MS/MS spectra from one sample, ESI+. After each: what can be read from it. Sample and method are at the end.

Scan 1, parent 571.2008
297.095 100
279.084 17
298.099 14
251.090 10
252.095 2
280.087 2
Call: Ion formula probably C24H36NaO14+. This ion alone may not settle the call. Retention time: 3.3 min.

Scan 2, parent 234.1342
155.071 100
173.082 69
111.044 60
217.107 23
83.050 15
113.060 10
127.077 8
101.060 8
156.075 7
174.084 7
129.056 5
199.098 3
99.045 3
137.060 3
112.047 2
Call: Neutral losses: NH3 to 217.107. Likely Lactone G (AA-DEG), O=C1CCCCC(=O)OCCOCCO1 (C10H16O5, [M+NH4]+). Retention time: 3.5 min.
Ranked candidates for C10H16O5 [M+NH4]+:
  Lactone G (AA-DEG), O=C1CCCCC(=O)OCCOCCO1 (0.81)
  none of these (0.19)

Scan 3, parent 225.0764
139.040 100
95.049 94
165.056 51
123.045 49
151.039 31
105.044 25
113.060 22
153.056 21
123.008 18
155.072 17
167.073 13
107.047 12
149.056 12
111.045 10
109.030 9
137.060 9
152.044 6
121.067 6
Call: Tentatively Sinapic acid, COc1cc(C=CC(=O)O)cc(OC)c1O (C11H12O5, [M+H]+). Class: Cinnamic acids and derivatives. This scan alone may not settle the call. Retention time: 3.6 min.
Ranked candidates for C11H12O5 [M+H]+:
  Sinapic acid, COc1cc(C=CC(=O)O)cc(OC)c1O (0.52)
  3-(3-hydroxy-4,5-dimethoxyphenyl)prop-2-enoic acid, COc1cc(C=CC(=O)O)cc(O)c1OC (0.07)
  none of these (0.41)

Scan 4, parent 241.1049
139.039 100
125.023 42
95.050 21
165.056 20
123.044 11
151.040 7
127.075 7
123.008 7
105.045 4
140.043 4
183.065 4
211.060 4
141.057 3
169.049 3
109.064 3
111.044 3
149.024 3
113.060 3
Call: Small ions: 127.075 C7H11O2+. Retention time: 3.7 min.

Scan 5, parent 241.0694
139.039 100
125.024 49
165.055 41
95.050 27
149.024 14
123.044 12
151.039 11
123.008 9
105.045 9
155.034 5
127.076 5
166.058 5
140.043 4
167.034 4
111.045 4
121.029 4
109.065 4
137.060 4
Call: Tentatively triacetin, CC(=O)OCC(COC(C)=O)OC(C)=O (C9H14O6, [M+Na]+). This ion alone may not settle the call. Retention time: 3.8 min.

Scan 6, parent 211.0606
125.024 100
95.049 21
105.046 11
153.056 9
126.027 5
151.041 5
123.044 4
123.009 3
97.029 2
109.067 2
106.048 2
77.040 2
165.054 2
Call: Ion formula probably C10H11O5+. This spectrum alone may not be enough to confirm it. Retention time: 3.8 min.

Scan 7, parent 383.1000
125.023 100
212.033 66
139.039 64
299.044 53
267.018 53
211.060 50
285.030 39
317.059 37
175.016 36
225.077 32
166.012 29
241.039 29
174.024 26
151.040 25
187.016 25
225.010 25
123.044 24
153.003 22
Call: Small ions: 139.039 C7H7O3+, 125.023 C6H5O3+, 123.044 C7H7O2+. Retention time: 3.9 min.

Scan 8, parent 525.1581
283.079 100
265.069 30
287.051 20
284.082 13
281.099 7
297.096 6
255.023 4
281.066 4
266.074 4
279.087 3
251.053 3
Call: Ion formula probably C22H30NaO13+. This ion alone may not settle the call. Retention time: 3.9 min.

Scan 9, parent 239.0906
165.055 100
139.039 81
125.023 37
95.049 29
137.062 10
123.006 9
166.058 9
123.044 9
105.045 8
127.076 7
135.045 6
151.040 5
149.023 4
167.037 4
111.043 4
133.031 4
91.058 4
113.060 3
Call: Small ions: 139.039 C7H7O3+, 105.045 C6H5N2+, 95.049 C6H7O+. Retention time: 4.0 min.

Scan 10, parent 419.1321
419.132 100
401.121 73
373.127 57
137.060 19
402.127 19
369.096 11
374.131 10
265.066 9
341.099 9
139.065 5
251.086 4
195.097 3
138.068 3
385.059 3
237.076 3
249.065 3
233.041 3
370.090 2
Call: Neutral losses: H2O to 401.121, CH2O2 to 373.127. C19H24NaO9+; most likely C19H24O9 as [M+Na]+. No structure assigned. Retention time: 4.0 min.
Ranked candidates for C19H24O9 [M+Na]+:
  CC=C(C=O)C(CC(=O)OCCc1ccc(O)c(O)c1)C(C(=O)OC)C(O)O (0.45)
  none of these (0.55)

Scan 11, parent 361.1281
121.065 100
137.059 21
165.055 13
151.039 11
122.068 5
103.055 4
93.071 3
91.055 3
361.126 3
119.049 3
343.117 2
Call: Ion formula probably C19H21O7+. Retention time: 4.3 min.
Ranked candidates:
  CC=C1C(=O)OC=C(C(=O)OC)C1CC(=O)OCCc1ccc(O)cc1 as [M+H]+ (in silico) (0.09)
  COC(=O)C1=COC2COC(O)C2C1CC(=O)OCCc1ccc(O)cc1 as [M+H-H2O]+ (0.07)
  none of these (0.84)

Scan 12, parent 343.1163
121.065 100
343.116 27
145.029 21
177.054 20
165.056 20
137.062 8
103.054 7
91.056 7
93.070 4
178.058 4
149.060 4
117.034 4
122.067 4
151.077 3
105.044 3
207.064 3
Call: Small ions: 121.065 C8H9O+, 103.054 C8H7+. Retention time: 4.3 min.

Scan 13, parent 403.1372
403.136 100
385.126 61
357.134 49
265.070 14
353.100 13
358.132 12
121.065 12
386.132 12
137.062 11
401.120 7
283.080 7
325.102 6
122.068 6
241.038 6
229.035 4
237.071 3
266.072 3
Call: Neutral losses: H2O to 385.126. C19H24NaO8+; most likely C19H24O8 as [M+Na]+. No structure assigned. Retention time: 4.3 min.

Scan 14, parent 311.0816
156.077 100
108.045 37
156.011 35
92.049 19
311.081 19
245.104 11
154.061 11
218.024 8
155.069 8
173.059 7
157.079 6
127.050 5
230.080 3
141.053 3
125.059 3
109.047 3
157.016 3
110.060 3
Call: Likely Sulfadimethoxine, COc1cc(NS(=O)(=O)c2ccc(N)cc2)nc(OC)n1 (C12H14N4O4S, [M+H]+). Class: Benzene and substituted derivatives. Retention time: 4.4 min.
Ranked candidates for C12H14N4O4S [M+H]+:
  Sulfadimethoxine, COc1cc(NS(=O)(=O)c2ccc(N)cc2)nc(OC)n1 (0.79)
  sulphamoprine, COc1cc(OC)nc(NS(=O)(=O)c2ccc(N)cc2)n1 (0.09)
  Sulfadoxine, COc1ncnc(NS(=O)(=O)c2ccc(N)cc2)c1OC (0.05)
  none of these (0.07)

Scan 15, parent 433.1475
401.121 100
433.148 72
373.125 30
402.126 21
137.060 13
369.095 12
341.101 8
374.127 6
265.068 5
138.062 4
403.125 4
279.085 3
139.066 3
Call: Neutral losses: CH4O to 401.121, C2H4O2 to 373.125. Fragments: 401.121 C19H22NaO8+, 373.125 C18H22NaO7+. Tentatively COC(=O)C1=COC(C)C(C(O)OC)C1CC(=O)OCCc1ccc(O)c(O)c1 (C20H26O9, [M+Na]+). Class: Phenols. Retention time: 4.4 min.
Ranked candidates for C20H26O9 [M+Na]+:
  COC(=O)C1=COC(C)C(C(O)OC)C1CC(=O)OCCc1ccc(O)c(O)c1 (0.62)
  COC(=O)C1C(OC)OC(OC)C2C(C)(O)C(OC(=O)c3ccccc3)CC12O (0.07)
  none of these (0.31)

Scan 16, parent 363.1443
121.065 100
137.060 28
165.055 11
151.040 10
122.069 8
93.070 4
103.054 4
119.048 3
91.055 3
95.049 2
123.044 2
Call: Tentatively COC(=O)C1=COC(C)C(C=O)C1CC(=O)OCCc1ccc(O)cc1 or a related isomer (C19H22O7, [M+H]+). Retention time: 4.5 min.
Ranked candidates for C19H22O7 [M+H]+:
  Ligstroside-aglycone, CC=C1C(O)OC=C(C(=O)OC)C1CC(=O)OCCc1ccc(O)cc1 (0.30)
  COC(=O)C1=COC(C)C(C=O)C1CC(=O)OCCc1ccc(O)cc1 (0.09)
  COC(=O)CC1C(C(=O)OCCc2ccc(O)cc2)=COC(C)C1C=O (0.04)
  none of these (0.57)

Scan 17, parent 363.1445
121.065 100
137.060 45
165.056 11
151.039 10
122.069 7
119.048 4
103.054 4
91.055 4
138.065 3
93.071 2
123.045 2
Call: Tentatively COC(=O)C1=COC(C)C(C=O)C1CC(=O)OCCc1ccc(O)cc1 or a related isomer (C19H22O7, [M+H]+). Retention time: 4.7 min.
Ranked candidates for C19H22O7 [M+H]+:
  Ligstroside-aglycone, CC=C1C(O)OC=C(C(=O)OC)C1CC(=O)OCCc1ccc(O)cc1 (0.30)
  COC(=O)C1=COC(C)C(C=O)C1CC(=O)OCCc1ccc(O)cc1 (0.09)
  COC(=O)CC1C(C(=O)OCCc2ccc(O)cc2)=COC(C)C1C=O (0.04)
  none of these (0.57)

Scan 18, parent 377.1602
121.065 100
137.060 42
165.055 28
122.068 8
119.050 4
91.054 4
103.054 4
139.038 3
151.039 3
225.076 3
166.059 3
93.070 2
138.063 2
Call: C20H25O7+; most likely C20H24O7 as [M+H]+. No structure assigned. Retention time: 4.8 min.
Ranked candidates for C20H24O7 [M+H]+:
  CC=C1C(OC)OC=C(C(=O)OC)C1CC(=O)OCCc1ccc(O)cc1 (0.15)
  none of these (0.85)

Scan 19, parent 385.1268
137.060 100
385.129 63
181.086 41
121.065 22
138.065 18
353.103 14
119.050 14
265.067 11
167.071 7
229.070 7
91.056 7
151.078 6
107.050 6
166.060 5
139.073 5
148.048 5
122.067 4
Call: Small ions: 167.071 C9H11O3+, 121.065 C8H9O+, 107.050 C7H7O+. Retention time: 4.9 min.

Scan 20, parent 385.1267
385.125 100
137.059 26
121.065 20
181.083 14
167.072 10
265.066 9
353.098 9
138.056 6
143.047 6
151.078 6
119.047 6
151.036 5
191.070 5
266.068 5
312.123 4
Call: Ion formula probably C19H22NaO7+. This scan alone may not settle the call. Retention time: 5.0 min.

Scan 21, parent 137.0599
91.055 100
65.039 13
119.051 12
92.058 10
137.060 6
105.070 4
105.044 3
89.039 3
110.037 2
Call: Neutral losses: CH2O2 to 91.055. Main product ions: 91.055 C7H7+, 65.039 C5H5+. C8H9O2+; most likely C8H8O2 as [M+H]+. No structure assigned. Retention time: 5.1 min.
Ranked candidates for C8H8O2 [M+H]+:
  3,4-Dihydroxystyrene, C=Cc1ccc(O)c(O)c1 (0.04)
  2-hydroxy-3-methylcyclohepta-2,4,6-trien-1-one, Cc1ccccc(=O)c1O (0.04)
  2'-Hydroxyacetophenone, CC(=O)c1ccccc1O (0.03)
  Phenylacetic acid, O=C(O)Cc1ccccc1 (0.03)
  none of these (0.86)

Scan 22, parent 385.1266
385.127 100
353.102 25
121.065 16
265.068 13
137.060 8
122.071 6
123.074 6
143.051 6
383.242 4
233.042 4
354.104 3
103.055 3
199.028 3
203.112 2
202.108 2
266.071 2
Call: Assigned ions: 265.068 C11H14NaO6+, 233.042 C10H10NaO5+, 121.065 C8H9O+. Ion formula probably C19H22NaO7+. Retention time: 5.2 min.

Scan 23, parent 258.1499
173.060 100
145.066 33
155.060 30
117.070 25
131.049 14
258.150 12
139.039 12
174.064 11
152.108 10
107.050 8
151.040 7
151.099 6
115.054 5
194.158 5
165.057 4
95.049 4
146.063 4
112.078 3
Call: Ion formula probably C16H20NO2+. This scan alone may not settle the call. Retention time: 5.3 min.

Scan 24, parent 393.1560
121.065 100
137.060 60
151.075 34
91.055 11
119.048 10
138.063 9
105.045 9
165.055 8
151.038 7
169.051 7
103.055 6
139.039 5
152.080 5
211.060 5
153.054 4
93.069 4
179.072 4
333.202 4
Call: Ion formula probably C20H25O8+. This scan alone may not settle the call. Retention time: 5.3 min.

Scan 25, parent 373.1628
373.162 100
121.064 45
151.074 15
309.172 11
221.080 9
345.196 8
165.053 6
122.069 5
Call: Ion formula probably C19H26NaO6+. This ion alone may not settle the call. Retention time: 5.3 min.

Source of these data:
Source given for the study: food metagenome
MS platform: maXis
Food category: food_source_plant
Setting: solid material, frozen
Extract: ethanol-water (19:1)
Material: Other_vegetables_spices_mix_NFS
Method: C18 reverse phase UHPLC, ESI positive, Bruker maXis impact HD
Project: GFOP - Food - Beverage - Data set 1
MassIVE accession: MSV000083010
